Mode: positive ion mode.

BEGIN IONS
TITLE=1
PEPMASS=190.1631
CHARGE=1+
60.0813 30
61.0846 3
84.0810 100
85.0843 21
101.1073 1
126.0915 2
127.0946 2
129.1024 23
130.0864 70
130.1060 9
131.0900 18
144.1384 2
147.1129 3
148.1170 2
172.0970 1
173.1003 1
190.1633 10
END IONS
Composition C9H21N2O2+; not identified further. Likely class: Carboxylic acids and derivatives. What was isolated is the M+1 isotope of that ion. Estimated probability 0.98. RT 0.3 min.

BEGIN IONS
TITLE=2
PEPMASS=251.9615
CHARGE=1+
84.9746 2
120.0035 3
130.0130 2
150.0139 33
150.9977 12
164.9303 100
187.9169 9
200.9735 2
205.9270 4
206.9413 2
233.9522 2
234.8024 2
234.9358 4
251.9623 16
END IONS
Reads as inorganic or metal-containing ion. Estimated probability 0.65. RT 0.3 min.

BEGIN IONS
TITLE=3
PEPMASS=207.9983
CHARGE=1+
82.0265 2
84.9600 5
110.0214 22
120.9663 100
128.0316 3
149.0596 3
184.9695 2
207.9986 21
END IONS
[M+Na]+ of C3H8NO6P; best candidate, uncertain: O-phosphoserine, NC(COP(=O)(O)O)C(=O)O. Likely class: Carboxylic acids and derivatives. Estimated probability 0.61. RT 0.3 min.
Possible structures for C3H8NO6P [M+Na]+ (probability): O-phosphoserine, NC(COP(=O)(O)O)C(=O)O, p=61%; none of these, p=39%
Peak formulas, by exact mass: 207.9986 = C3H8NNaO6P+ precursor; 120.9663 = H3NaO4P+ loss of C3H5NO2; 110.0214 = C3H5NNaO2+ loss of H3PO4

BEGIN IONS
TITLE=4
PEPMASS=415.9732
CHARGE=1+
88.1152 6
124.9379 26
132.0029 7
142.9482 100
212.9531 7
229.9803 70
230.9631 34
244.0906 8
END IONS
Reads as inorganic or metal-containing ion. Estimated probability 0.65. RT 0.3 min.

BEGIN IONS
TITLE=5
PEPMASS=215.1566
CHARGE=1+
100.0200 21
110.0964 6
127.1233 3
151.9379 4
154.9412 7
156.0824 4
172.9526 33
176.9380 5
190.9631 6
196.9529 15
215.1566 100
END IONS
Mass differences fit C3H9N to 156.0824. RT 0.3 min.

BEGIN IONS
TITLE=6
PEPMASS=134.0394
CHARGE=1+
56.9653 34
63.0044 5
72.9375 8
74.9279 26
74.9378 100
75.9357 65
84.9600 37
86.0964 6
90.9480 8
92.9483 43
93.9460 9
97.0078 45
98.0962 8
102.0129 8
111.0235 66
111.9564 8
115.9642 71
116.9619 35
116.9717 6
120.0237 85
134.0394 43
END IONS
Unassigned. RT 0.3 min.

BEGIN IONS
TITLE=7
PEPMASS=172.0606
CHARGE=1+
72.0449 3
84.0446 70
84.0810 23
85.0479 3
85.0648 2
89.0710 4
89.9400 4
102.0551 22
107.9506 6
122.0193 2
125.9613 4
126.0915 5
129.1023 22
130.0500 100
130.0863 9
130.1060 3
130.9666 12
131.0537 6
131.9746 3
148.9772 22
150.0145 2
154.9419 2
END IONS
[M+H-H2O]+ of C7H11NO5; best candidate, uncertain: N-acetyl-dl-glutamic acid, CC(=O)NC(CCC(=O)O)C(=O)O. Likely class: Carboxylic acids and derivatives. Estimated probability 0.64. RT 0.4 min.
Possible structures for C7H11NO5 [M+H-H2O]+ (probability): N-acetyl-dl-glutamic acid, CC(=O)NC(CCC(=O)O)C(=O)O, p=64%; none of these, p=36%
Peak formulas, by exact mass: 130.0500 = C5H8NO3+ loss of C2H2O; 102.0551 = C4H8NO2+ loss of C3H2O2; 84.0810 = C5H10N+ loss of C2O4; 84.0446 = C4H6NO+ loss of C3H4O3

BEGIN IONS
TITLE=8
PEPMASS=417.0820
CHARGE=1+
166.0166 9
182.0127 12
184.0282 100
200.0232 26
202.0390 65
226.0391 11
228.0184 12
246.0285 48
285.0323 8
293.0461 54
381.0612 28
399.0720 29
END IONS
Mass differences fit H2O to 399.0720, 2 H2O to 381.0612. RT 0.4 min.

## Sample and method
MS platform: Q Exactive
Method: C18 reversed-phase UHPLC, Q Exactive, LC-MS/MS
Material: Sigma chemical standard mixture
Run type: standard
Dataset: ONR - Primary - Standards
